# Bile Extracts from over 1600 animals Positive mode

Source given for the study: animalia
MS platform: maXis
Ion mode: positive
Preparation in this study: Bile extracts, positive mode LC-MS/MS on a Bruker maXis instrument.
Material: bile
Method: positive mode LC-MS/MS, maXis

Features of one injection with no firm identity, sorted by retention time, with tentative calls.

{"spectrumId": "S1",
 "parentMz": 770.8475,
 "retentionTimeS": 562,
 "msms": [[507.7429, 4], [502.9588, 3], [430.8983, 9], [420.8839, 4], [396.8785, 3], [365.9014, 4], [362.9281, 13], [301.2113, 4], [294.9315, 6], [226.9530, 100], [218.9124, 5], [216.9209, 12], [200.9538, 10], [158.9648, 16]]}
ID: Reads as salt cluster ion (C11H7O18F6Na10+).

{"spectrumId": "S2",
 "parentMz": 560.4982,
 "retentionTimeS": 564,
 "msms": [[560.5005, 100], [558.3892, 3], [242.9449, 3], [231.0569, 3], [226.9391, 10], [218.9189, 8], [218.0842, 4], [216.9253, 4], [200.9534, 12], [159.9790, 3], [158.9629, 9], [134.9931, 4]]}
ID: Likely inorganic or metal-containing ion. A better scan would help confirm this.

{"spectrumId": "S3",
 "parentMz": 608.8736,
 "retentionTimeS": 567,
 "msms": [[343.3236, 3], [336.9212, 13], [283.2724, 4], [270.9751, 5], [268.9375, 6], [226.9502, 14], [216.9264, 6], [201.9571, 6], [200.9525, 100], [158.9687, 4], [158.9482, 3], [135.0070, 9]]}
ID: Likely inorganic or metal-containing ion.

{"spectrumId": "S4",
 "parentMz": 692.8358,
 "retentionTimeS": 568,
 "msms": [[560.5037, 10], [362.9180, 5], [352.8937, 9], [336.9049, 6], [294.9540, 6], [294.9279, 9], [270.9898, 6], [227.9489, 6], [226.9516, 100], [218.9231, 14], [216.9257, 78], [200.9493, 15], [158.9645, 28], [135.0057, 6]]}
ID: Likely inorganic or metal-containing ion.

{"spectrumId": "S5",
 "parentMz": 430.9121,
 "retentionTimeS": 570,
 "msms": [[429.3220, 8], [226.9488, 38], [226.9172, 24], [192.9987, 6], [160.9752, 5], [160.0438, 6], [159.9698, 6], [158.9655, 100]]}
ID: Likely inorganic or metal-containing ion.

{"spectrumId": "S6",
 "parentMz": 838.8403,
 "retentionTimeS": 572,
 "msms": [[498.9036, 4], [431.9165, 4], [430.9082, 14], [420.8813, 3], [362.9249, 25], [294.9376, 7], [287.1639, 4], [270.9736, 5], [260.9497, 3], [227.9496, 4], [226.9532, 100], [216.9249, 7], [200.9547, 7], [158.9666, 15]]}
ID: Reads as salt cluster ion (C12H12O24Na13+).

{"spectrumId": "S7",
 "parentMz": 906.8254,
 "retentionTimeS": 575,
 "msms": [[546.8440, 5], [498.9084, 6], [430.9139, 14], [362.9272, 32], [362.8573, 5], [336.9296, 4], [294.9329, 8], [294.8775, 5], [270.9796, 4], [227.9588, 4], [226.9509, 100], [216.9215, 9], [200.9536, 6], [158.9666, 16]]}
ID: Reads as salt cluster ion (C13H9O22F6Na12+). A better scan would help confirm this.

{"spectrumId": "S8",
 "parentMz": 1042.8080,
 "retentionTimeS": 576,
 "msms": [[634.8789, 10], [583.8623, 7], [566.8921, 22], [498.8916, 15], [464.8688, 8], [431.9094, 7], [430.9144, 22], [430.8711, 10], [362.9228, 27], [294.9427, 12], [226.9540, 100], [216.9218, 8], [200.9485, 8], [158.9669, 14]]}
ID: Tentative composition C64H109NNaO8+. This ion alone may not settle the call. Much of the strong signal is not assigned to this ion.

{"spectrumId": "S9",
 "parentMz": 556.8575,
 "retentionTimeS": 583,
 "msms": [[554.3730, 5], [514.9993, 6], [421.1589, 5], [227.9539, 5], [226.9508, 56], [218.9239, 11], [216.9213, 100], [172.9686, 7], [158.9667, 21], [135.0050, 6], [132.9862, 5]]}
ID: Likely inorganic or metal-containing ion.

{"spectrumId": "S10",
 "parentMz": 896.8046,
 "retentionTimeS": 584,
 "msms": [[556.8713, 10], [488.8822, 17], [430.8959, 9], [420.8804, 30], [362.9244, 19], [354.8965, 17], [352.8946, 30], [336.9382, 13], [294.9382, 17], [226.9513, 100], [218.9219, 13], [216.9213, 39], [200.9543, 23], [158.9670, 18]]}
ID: Reads as salt cluster ion (C12H12O24ClNa14+).

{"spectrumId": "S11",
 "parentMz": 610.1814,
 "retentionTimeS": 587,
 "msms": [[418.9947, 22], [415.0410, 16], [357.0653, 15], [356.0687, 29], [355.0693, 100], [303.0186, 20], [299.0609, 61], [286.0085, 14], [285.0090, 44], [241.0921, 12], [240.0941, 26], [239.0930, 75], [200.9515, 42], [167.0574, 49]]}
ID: Likely siloxane background ion.

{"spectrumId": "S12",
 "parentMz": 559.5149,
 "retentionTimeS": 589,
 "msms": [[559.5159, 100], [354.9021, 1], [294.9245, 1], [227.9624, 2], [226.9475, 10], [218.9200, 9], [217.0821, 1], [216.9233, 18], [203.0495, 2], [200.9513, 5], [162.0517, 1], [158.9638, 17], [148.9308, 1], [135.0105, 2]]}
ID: Likely inorganic or metal-containing ion.

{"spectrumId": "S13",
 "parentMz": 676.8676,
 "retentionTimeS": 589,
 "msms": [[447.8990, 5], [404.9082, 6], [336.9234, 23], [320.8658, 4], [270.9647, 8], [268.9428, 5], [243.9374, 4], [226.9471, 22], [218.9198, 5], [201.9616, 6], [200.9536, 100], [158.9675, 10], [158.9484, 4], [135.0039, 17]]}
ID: Likely inorganic or metal-containing ion.

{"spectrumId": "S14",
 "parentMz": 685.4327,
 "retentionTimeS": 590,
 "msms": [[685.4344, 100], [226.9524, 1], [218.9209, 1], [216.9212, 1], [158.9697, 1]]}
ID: Ion formula C42H63NaO4P+; adduct and structure open. This ion alone may not settle the call.

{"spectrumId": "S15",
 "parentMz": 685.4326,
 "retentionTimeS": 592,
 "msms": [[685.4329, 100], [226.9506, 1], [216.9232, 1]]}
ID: Ion formula C42H63NaO4P+; adduct and structure open. This ion alone may not settle the call.

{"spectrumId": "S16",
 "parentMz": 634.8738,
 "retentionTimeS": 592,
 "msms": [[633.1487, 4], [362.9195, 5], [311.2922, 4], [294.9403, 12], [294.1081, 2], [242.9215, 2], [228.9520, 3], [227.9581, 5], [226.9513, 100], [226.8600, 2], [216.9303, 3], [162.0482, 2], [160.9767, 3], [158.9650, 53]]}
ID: Likely inorganic or metal-containing ion.

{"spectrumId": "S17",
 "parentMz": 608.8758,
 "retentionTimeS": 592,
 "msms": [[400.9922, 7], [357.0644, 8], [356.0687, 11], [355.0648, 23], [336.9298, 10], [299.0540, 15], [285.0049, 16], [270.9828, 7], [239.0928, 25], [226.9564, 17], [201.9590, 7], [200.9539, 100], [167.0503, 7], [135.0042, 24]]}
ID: Likely inorganic or metal-containing ion. A better scan would help confirm this.

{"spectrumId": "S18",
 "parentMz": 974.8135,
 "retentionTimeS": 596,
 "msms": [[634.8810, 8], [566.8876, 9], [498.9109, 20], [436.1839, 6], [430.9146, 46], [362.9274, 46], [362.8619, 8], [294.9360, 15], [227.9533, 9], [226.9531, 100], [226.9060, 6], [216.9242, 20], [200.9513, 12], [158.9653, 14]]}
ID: Tentative composition C63H108NO6+. A better scan would help confirm this. Much of the strong signal is not assigned to this ion.

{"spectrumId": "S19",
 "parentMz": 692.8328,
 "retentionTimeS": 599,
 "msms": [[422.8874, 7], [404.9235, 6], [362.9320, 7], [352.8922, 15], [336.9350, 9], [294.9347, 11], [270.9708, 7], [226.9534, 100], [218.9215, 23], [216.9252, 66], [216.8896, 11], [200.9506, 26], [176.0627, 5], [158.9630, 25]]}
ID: Likely inorganic or metal-containing ion.

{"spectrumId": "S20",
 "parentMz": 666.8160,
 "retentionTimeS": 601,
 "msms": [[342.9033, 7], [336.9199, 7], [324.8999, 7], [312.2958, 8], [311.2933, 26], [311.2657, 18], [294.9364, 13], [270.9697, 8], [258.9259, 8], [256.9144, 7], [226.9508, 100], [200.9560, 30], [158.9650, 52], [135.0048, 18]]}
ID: Likely inorganic or metal-containing ion.

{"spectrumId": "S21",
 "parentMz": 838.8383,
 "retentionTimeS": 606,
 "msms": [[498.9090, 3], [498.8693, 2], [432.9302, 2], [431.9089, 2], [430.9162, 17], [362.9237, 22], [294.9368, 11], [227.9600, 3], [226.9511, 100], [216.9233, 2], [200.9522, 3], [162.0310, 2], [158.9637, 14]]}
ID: Reads as salt cluster ion (C12H8O20F6Na11+).

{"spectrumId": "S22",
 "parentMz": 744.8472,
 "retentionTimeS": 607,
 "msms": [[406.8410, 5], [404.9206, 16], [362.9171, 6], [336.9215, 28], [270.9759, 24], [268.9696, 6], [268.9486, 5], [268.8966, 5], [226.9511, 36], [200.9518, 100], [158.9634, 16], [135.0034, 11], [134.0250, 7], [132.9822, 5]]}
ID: Reads as salt cluster ion (C9H11N2O22Na9K+).

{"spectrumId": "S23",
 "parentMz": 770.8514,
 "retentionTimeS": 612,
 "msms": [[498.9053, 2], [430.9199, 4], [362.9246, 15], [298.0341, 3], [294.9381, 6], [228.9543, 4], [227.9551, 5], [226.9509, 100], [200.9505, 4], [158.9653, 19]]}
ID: Reads as salt cluster ion (C11H7O18F6Na10+).

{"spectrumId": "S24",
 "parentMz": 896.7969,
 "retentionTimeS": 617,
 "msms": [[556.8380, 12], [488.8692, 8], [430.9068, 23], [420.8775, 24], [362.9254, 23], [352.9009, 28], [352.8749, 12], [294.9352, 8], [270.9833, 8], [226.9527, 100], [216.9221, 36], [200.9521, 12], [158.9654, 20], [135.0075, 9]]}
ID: Reads as salt cluster ion (C12H12O24ClNa14+).

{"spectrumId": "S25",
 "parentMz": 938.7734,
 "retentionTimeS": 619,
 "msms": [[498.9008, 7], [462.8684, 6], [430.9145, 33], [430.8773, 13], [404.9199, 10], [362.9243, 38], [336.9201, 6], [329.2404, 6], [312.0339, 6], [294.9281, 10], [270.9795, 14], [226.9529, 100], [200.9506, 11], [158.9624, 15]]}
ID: Reads as salt cluster ion (C10H17O27P2Na10K2+). A better scan would help confirm this.

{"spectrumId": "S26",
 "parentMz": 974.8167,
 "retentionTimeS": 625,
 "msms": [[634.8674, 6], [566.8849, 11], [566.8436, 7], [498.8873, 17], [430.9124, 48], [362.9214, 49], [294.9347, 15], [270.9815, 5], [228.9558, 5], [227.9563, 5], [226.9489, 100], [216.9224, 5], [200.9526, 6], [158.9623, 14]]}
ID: Reads as salt cluster ion (C14H14O28Na15+).

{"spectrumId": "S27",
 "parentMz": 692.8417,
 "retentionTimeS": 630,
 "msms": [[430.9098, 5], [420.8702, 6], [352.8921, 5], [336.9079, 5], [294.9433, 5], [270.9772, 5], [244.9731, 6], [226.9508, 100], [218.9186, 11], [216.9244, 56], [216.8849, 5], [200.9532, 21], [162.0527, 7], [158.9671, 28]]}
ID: Likely inorganic or metal-containing ion.

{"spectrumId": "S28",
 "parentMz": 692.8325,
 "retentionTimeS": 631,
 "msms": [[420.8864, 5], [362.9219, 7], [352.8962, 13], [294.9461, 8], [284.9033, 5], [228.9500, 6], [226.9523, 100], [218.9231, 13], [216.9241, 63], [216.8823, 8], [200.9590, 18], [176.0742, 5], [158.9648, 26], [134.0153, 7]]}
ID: Likely inorganic or metal-containing ion.

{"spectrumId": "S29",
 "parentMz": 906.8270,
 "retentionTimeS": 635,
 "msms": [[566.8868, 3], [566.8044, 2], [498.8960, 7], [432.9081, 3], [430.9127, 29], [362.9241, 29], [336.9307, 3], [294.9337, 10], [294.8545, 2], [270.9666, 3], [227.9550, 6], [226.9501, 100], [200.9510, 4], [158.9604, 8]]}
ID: Reads as salt cluster ion (C13H13O26Na14+).
